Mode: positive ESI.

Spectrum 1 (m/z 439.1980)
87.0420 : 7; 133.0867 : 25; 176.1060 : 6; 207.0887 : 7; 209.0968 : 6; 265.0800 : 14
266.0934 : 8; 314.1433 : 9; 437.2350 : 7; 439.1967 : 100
No annotation. Elutes at 160 s.

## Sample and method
Source: Homo sapiens
Instrument: maXis
Sample metadata: material: feces (swab extract); extract: 90% ethanol
Dataset: AMG 500 09202016
